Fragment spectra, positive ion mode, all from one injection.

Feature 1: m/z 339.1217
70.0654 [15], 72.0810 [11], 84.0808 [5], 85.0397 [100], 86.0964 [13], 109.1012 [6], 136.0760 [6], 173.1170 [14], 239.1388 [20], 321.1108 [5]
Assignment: Ranked ion formulas (unconfirmed): C12H23N2O7S+ (score 0.54, explains 90%). Top candidate: [M+H]+ of C12H22N2O7S. Under C12H23N2O7S+: main product ions: 321.1108 C12H21N2O6S+, 239.1388 C12H19N2O3+, 173.1170 C9H17O3+, 136.0760 C8H10NO+, 109.1012 C8H13+, 86.0964 C5H12N+, 85.0397 C3H5N2O+, 84.0808 C5H10N+, 72.0810 C4H10N+, 70.0654 C4H8N+. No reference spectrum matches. Retention time: 121 s.

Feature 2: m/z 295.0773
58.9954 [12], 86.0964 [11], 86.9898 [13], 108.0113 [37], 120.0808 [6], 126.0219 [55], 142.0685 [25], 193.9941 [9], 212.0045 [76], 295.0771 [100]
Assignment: Likely formula C10H18N2O4S2 ([M+H]+, ion C10H19N2O4S2+). Class: Carboxylic acids and derivatives. Retention time: 121 s.
Annotated peaks: 58.9954 C2H3S+; 86.0964 C5H12N+; 86.9898 C3H3OS+; 108.0113 C2H6NO2S+; 120.0808 C8H10N+; 126.0219 C2H8NO3S+; 142.0685 C7H12NS+; 193.9941 C5H8NO3S2+; 212.0045 C5H10NO4S2+ loss of C5H9N; 295.0771 precursor
Ranked candidates for C10H18N2O4S2 [M+H]+: CCC(C)C1=NC(C(=O)NCCS(=O)(=O)O)CS1, p=48%; not listed, p=52%

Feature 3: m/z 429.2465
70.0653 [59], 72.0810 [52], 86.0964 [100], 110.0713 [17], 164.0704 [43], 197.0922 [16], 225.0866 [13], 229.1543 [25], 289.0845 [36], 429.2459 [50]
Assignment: By mass alone: 86.0964 C5H12N+, 72.0810 C4H10N+, 70.0653 C4H8N+. Possible markers: 86.0964 (leucine or isoleucine immonium), 70.0653 (proline immonium). No formula scored well. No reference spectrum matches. Retention time: 122 s.

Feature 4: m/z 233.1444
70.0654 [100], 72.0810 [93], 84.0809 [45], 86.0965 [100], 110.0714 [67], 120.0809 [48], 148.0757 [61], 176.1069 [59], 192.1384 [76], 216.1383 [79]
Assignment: By mass alone: 86.0965 C5H12N+, 84.0809 C5H10N+, 72.0810 C4H10N+, 70.0654 C4H8N+. Possible markers: 86.0965 (leucine or isoleucine immonium), 84.0809 (lysine or pipecolate immonium), 70.0654 (proline immonium). No formula scored well. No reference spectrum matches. Retention time: 123 s.

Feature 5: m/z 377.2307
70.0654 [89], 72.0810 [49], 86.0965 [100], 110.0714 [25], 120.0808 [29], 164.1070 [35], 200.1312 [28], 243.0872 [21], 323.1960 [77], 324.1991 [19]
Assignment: Ion formula probably C17H33N2O7+. A better scan would help confirm this. Retention time: 123 s.
Annotated peaks: 70.0654 C4H8N+; 72.0810 C4H10N+; 86.0965 C5H12N+; 120.0808 C8H10N+; 164.1070 C10H14NO+; 200.1312 C13H16N2+•; 323.1960 C17H27N2O4+ loss of 3 H2O

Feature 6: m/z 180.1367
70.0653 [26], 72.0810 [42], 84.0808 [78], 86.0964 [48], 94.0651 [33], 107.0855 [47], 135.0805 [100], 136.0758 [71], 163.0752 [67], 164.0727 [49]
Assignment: Ion formula probably C11H18NO+. Possibly formed in the source. Retention time: 124 s.
Annotated peaks: 70.0653 C4H8N+; 72.0810 C4H10N+; 84.0808 C5H10N+ loss of C6H8O; 86.0964 C5H12N+ loss of C6H6O; 94.0651 C6H8N+ loss of C5H10O; 107.0855 C8H11+ loss of C3H7NO; 135.0805 C9H11O+ loss of C2H7N; 136.0758 C8H10NO+ loss of C3H8

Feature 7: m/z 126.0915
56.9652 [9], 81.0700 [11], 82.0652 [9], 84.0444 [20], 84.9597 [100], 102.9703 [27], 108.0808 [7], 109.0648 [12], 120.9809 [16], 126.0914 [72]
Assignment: The ion is C7H12NO+. Some main peaks are unassigned, so the spectrum may be mixed. Retention time: 125 s.

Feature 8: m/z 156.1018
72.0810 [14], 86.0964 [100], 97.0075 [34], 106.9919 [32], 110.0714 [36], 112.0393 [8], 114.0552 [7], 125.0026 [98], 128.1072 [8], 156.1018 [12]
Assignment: The ion is C8H14NO2+. Some main peaks are unassigned, so the spectrum may be mixed. Retention time: 126 s.

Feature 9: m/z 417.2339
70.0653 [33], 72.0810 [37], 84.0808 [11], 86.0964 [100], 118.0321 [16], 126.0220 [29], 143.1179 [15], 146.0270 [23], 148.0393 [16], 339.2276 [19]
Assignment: Likely formula C18H32N4O7 ([M+H]+, ion C18H33N4O7+). A better scan would help confirm this. Retention time: 126 s.
Annotated peaks: 70.0653 C4H8N+; 72.0810 C4H10N+; 84.0808 C5H10N+; 86.0964 C5H12N+; 143.1179 C7H15N2O+; 148.0393 C8H6NO2+

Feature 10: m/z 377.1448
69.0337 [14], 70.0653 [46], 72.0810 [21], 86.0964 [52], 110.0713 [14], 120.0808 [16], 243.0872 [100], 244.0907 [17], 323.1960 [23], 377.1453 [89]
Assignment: [M+H]+ of C17H20N4O6, probably Riboflavin, Cc1cc2nc3c(=O)[nH]c(=O)nc-3n(CC(O)C(O)C(O)CO)c2cc1C. Class: Pteridines and derivatives. Retention time: 127 s.
Annotated peaks: 69.0337 C4H5O+; 70.0653 C4H8N+; 72.0810 C4H10N+; 86.0964 C5H12N+; 110.0713 C5H8N3+; 120.0808 C8H10N+; 377.1453 precursor
Ranked candidates for C17H20N4O6 [M+H]+: Riboflavin, Cc1cc2nc3c(=O)[nH]c(=O)nc-3n(CC(O)C(O)C(O)CO)c2cc1C, p=82%; Cc1cc2nc3[nH]c(=O)n(CC(O)C(O)C(O)CO)c(=O)c3nc2cc1C, p=4%; not listed, p=14%

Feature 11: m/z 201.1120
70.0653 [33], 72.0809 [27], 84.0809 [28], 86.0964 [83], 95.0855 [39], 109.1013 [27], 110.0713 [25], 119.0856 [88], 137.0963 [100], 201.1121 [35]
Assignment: Losses from the precursor: CH2O2 + H2O to 137.0963. By mass alone: 109.1013 C8H13+, 95.0855 C7H11+, 84.0809 C5H10N+, 72.0809 C4H10N+, 70.0653 C4H8N+. Possible markers: 84.0809 (lysine or pipecolate immonium), 70.0653 (proline immonium). No formula scored well. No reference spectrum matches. Retention time: 128 s.

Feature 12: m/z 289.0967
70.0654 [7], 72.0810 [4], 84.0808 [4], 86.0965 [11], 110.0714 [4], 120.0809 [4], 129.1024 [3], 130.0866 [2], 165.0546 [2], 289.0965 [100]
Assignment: By mass alone: 120.0809 C8H10N+, 86.0965 C5H12N+, 84.0808 C5H10N+, 72.0810 C4H10N+, 70.0654 C4H8N+. Possible markers: 120.0809 (phenylalanine immonium), 86.0965 (leucine or isoleucine immonium), 84.0808 (lysine or pipecolate immonium). Ranked ion formulas (unconfirmed): C10H17N4O4S+ (score 0.09, explains 96%). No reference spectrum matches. Retention time: 131 s.

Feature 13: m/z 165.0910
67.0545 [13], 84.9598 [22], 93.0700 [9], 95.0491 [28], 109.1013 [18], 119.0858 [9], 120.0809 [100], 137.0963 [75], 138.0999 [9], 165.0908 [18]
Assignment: Losses from the precursor: CO to 137.0963. By mass alone: 120.0809 C8H10N+, 119.0858 C9H11+, 109.1013 C8H13+, 93.0700 C7H9+, 67.0545 C5H7+. Possible markers: 120.0809 (phenylalanine immonium). No formula scored well. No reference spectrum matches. Retention time: 132 s.

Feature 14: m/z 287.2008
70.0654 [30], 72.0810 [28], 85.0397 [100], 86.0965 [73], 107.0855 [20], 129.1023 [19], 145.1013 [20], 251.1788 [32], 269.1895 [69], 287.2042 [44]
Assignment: Losses from the precursor: H2O to 269.1895, 2 H2O to 251.1788. By mass alone: 145.1013 C11H13+, 107.0855 C8H11+, 86.0965 C5H12N+, 85.0397 C3H5N2O+, 72.0810 C4H10N+, 70.0654 C4H8N+. Possible markers: 86.0965 (leucine or isoleucine immonium), 70.0654 (proline immonium). No formula scored well. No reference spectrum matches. Retention time: 133 s.

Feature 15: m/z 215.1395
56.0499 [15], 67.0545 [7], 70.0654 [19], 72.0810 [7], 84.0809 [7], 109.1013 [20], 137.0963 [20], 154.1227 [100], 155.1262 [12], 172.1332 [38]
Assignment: [M+H]+ of C10H18N2O3, probably Dethiobiotin, CC1NC(=O)NC1CCCCCC(=O)O. Retention time: 134 s.
Annotated peaks: 56.0499 C3H6N+; 67.0545 C5H7+; 70.0654 C4H8N+; 72.0810 C4H10N+; 84.0809 C5H10N+; 109.1013 C8H13+; 137.0963 C9H13O+ loss of CH6N2O2; 154.1227 C9H16NO+ loss of CH3NO2; 172.1332 C9H18NO2+ loss of HNCO
Ranked candidates for C10H18N2O3 [M+H]+: Dethiobiotin, CC1NC(=O)NC1CCCCCC(=O)O, p=77%; not listed, p=23%

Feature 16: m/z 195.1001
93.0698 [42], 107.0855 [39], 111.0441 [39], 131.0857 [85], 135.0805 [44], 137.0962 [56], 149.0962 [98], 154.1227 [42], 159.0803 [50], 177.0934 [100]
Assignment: Losses from the precursor: 2 H2O to 159.0803. By mass alone: 131.0857 C10H11+, 107.0855 C8H11+, 93.0698 C7H9+. No formula scored well. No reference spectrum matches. Retention time: 135 s.

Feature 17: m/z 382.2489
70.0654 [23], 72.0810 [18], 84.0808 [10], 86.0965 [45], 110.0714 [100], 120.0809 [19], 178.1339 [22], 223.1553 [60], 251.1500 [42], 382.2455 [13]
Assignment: By mass alone: 120.0809 C8H10N+, 86.0965 C5H12N+, 84.0808 C5H10N+, 72.0810 C4H10N+, 70.0654 C4H8N+. Possible markers: 120.0809 (phenylalanine immonium), 86.0965 (leucine or isoleucine immonium), 70.0654 (proline immonium). Ranked ion formulas (unconfirmed): C23H32N3O2+ (score 0.31, explains 82%). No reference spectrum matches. Retention time: 135 s.

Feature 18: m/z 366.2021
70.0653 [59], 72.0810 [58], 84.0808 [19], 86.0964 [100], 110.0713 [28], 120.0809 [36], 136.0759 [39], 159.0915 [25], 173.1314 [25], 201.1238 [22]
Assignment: Tentatively Ser-Ile-Phe, CCC(C)C(NC(=O)C(N)CO)C(=O)NC(Cc1ccccc1)C(=O)O or a related isomer (C18H27N3O5, [M+H]+). Class: Polypeptides. Retention time: 137 s.
Annotated peaks: 70.0653 C4H8N+; 72.0810 C4H10N+; 84.0808 C5H10N+; 86.0964 C5H12N+; 110.0713 C5H8N3+; 120.0809 C8H10N+; 136.0759 C8H10NO+; 159.0915 C10H11N2+; 173.1314 C13H17+; 201.1238 C9H17N2O3+

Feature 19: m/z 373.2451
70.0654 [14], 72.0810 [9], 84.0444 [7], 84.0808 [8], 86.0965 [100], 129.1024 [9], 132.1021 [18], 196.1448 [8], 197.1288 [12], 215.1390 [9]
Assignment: Tentatively Gln-Leu-Ile, CCC(C)C(NC(=O)C(CC(C)C)NC(=O)C(N)CCC(N)=O)C(=O)O or a related isomer (C17H32N4O5, [M+H]+). Class: Carboxylic acids and derivatives. Retention time: 140 s.
Annotated peaks: 70.0654 C4H8N+; 72.0810 C4H10N+; 84.0444 C4H6NO+; 84.0808 C5H10N+; 86.0965 C5H12N+; 129.1024 C6H13N2O+; 132.1021 C6H14NO2+; 196.1448 C10H18N3O+; 197.1288 C10H17N2O2+; 215.1390 C10H19N2O3+

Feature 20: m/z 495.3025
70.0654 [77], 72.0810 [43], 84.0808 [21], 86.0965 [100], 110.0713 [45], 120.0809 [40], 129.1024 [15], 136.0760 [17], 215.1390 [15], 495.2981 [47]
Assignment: By mass alone: 120.0809 C8H10N+, 86.0965 C5H12N+, 84.0808 C5H10N+, 72.0810 C4H10N+, 70.0654 C4H8N+. Possible markers: 120.0809 (phenylalanine immonium), 86.0965 (leucine or isoleucine immonium), 84.0808 (lysine or pipecolate immonium). No formula scored well. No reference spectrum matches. Retention time: 142 s.

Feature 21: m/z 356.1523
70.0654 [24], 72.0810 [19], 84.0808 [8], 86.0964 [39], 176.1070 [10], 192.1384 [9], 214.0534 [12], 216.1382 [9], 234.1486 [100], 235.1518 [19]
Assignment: Ranked ion formulas (unconfirmed): C17H26NO5S+ (score 0.53, explains 93%). Under C17H26NO5S+: assigned ions: 234.1486 C14H20NO2+, 216.1382 C14H18NO+, 214.0534 C9H12NO3S+, 192.1384 C12H18NO+, 176.1070 C11H14NO+, 86.0964 C5H12N+, 84.0808 C5H10N+, 72.0810 C4H10N+, 70.0654 C4H8N+. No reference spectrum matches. Retention time: 143 s.

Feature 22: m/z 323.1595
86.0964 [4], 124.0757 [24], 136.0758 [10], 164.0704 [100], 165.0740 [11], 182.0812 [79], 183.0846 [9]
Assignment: Ion formula probably C16H23N2O5+. Retention time: 144 s.
Annotated peaks: 86.0964 C5H12N+; 124.0757 C7H10NO+; 136.0758 C8H10NO+; 164.0704 C9H10NO2+; 182.0812 C9H12NO3+

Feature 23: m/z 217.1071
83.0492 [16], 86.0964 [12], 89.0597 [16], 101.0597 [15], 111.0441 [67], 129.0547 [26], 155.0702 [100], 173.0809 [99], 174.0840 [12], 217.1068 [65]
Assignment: By mass alone: 89.0597 C4H9O2+, 86.0964 C5H12N+. Possible markers: 89.0597 (polyethylene glycol unit). No formula scored well. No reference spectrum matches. Retention time: 144 s.

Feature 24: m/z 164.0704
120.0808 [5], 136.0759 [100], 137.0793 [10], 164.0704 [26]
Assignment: The ion is C9H10NO2+. A better scan would help confirm this. Retention time: 145 s.
Annotated peaks: 120.0808 C8H10N+ loss of CO2; 136.0759 C8H10NO+ loss of CO; 164.0704 precursor

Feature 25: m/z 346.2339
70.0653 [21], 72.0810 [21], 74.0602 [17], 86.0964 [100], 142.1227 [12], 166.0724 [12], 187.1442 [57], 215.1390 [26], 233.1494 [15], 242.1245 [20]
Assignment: Tentatively Thr-Leu-Ile, CCC(C)C(NC(=O)C(CC(C)C)NC(=O)C(N)C(C)O)C(=O)O or a related isomer (C16H31N3O5, [M+H]+). Class: Polypeptides. Retention time: 145 s.
Annotated peaks: 70.0653 C4H8N+; 72.0810 C4H10N+; 74.0602 C3H8NO+; 86.0964 C5H12N+; 142.1227 C8H16NO+; 187.1442 C9H19N2O2+; 215.1390 C10H19N2O3+; 233.1494 C10H21N2O4+; 242.1245 C11H18N2O4+•
Ranked candidates for C16H31N3O5 [M+H]+: Thr-Ile-Ile, CCC(C)C(NC(=O)C(NC(=O)C(N)C(C)O)C(C)CC)C(=O)O, p=18%; Thr-Leu-Ile, CCC(C)C(NC(=O)C(CC(C)C)NC(=O)C(N)C(C)O)C(=O)O, p=5%; Thr-Ile-Leu, CCC(C)C(NC(=O)C(N)C(C)O)C(=O)NC(CC(C)C)C(=O)O, p=4%; not listed, p=73%

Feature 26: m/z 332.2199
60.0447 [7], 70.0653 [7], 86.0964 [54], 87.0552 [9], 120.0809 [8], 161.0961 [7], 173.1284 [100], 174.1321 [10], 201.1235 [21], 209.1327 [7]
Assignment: Tentatively Ser-Ile-Leu, CCC(C)C(NC(=O)C(N)CO)C(=O)NC(CC(C)C)C(=O)O or a related isomer (C15H29N3O5, [M+H]+). Class: Carboxylic acids and derivatives. Retention time: 145 s.
Annotated peaks: 60.0447 C2H6NO+; 70.0653 C4H8N+; 86.0964 C5H12N+; 87.0552 C3H7N2O+; 120.0809 C8H10N+; 161.0961 C11H13O+; 173.1284 C8H17N2O2+; 201.1235 C9H17N2O3+

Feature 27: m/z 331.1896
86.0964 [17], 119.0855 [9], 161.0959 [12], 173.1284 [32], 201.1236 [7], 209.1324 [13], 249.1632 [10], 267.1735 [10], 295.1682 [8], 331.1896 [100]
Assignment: Losses from the precursor: 2 H2O to 295.1682, CH2O2 + H2O to 267.1735. By mass alone: 119.0855 C9H11+, 86.0964 C5H12N+. Possible markers: 86.0964 (leucine or isoleucine immonium). No formula scored well. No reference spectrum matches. Retention time: 146 s.

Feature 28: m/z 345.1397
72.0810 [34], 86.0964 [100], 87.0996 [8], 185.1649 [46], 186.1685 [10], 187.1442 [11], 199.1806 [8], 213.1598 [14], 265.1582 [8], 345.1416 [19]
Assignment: By mass alone: 86.0964 C5H12N+, 72.0810 C4H10N+. Possible markers: 86.0964 (leucine or isoleucine immonium). No formula scored well. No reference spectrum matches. Retention time: 147 s.

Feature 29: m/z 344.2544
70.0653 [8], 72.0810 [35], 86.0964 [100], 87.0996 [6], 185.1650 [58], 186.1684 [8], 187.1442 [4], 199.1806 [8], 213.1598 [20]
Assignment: Tentatively Val-Leu-Ile, CCC(C)C(NC(=O)C(CC(C)C)NC(=O)C(N)C(C)C)C(=O)O or a related isomer (C17H33N3O4, [M+H]+). Class: Polypeptides. Retention time: 147 s.
Annotated peaks: 70.0653 C4H8N+; 72.0810 C4H10N+; 86.0964 C5H12N+; 185.1650 C10H21N2O+; 187.1442 C9H19N2O2+; 199.1806 C11H23N2O+; 213.1598 C11H21N2O2+
Ranked candidates for C17H33N3O4 [M+H]+: Val-Ile-Ile, CCC(C)C(NC(=O)C(NC(=O)C(N)C(C)C)C(C)CC)C(=O)O, p=6%; Val-Ile-Leu, CCC(C)C(NC(=O)C(N)C(C)C)C(=O)NC(CC(C)C)C(=O)O, p=4%; Val-Leu-Ile, CCC(C)C(NC(=O)C(CC(C)C)NC(=O)C(N)C(C)C)C(=O)O, p=3%; not listed, p=87%

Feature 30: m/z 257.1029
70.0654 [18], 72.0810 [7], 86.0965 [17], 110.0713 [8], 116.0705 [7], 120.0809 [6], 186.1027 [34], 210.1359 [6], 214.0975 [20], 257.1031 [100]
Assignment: Tentatively Lumiflavin, Cc1cc2nc3c(O)nc(=O)nc-3n(C)c2cc1C (C13H12N4O2, [M+H]+). Retention time: 148 s.
Annotated peaks: 70.0654 C4H8N+; 110.0713 C5H8N3+; 120.0809 C8H10N+; 186.1027 C11H12N3+ loss of C2HNO2; 214.0975 C12H12N3O+ loss of HNCO; 257.1031 precursor
Ranked candidates for C13H12N4O2 [M+H]+: Lumiflavin, Cc1cc2nc3c(O)nc(=O)nc-3n(C)c2cc1C, p=58%; 1,7,8-trimethylbenzo[g]pteridine-2,4-dione, Cc1cc2nc3c(=O)[nH]c(=O)n(C)c3nc2cc1C, p=3%; 8,9,10-trimethylbenzo[g]pteridine-2,4-dione, Cc1ccc2nc3c(=O)[nH]c(=O)nc-3n(C)c2c1C, p=3%; not listed, p=36%

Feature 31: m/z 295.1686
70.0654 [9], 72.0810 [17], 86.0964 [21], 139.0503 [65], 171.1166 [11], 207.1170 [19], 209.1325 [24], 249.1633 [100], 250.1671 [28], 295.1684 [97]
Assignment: Losses from the precursor: CH2O2 to 249.1633. By mass alone: 171.1166 C13H15+, 86.0964 C5H12N+, 72.0810 C4H10N+, 70.0654 C4H8N+. Possible markers: 86.0964 (leucine or isoleucine immonium). Ranked ion formulas (unconfirmed): C12H27N2O4S+ (score 0.13, explains 78%). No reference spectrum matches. Retention time: 148 s.

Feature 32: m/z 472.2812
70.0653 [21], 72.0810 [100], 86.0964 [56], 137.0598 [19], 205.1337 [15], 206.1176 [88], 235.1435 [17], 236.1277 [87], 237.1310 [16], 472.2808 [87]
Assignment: Likely formula C26H37N3O5 ([M+H]+, ion C26H38N3O5+). Class: Phenols. A better scan would help confirm this. Retention time: 148 s.
Annotated peaks: 70.0653 C4H8N+; 72.0810 C4H10N+; 86.0964 C5H12N+; 137.0598 C8H9O2+; 205.1337 C12H17N2O+; 206.1176 C12H16NO2+; 235.1435 C13H19N2O2+; 236.1277 C13H18NO3+; 472.2808 precursor
Ranked candidates for C26H37N3O5 [M+H]+: COc1cc(CCC(=O)NCCCN(CCCCN)C(=O)CCc2ccc(O)cc2)ccc1O (in silico), p=10%; COc1cc(CCC(=O)N(CCCCN)CCCNC(=O)CCc2ccc(O)cc2)ccc1O (in silico), p=4%; not listed, p=86%

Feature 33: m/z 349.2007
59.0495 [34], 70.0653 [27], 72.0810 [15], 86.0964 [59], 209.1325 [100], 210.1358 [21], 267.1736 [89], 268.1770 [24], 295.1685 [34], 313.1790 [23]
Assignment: Losses from the precursor: 2 H2O to 313.1790, 3 H2O to 295.1685. By mass alone: 86.0964 C5H12N+, 72.0810 C4H10N+, 70.0653 C4H8N+, 59.0495 C3H7O+. Possible markers: 86.0964 (leucine or isoleucine immonium), 70.0653 (proline immonium). No formula scored well. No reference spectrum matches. Retention time: 149 s.

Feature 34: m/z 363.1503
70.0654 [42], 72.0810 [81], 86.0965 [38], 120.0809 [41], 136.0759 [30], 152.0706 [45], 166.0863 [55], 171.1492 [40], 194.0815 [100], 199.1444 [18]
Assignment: By mass alone: 120.0809 C8H10N+, 86.0965 C5H12N+, 72.0810 C4H10N+, 70.0654 C4H8N+. Possible markers: 120.0809 (phenylalanine immonium), 86.0965 (leucine or isoleucine immonium), 70.0654 (proline immonium). Ranked ion formulas (unconfirmed): C15H28N2O4PS+ (score 0.19, explains 91%); C14H27N4O3S2+ (score 0.10, explains 95%). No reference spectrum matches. Retention time: 149 s.

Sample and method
Organism or sample type: Mus musculus
MS platform: Q-Exactive
Preparation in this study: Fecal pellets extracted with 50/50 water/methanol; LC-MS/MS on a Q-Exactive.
Sample: latitude and longitude as deposited: 32.84 N, 117.26 W; treatment: intermittent hypoxia (IHH); extract: 50/50 water/methanol; cage: 1; material: feces; setting: In chamber; time: collection 13; medium: high-fat diet; dose: 8 weeks; genotype: LDLR knockout
Dataset: Mouse Fecal Metabolites
Accession: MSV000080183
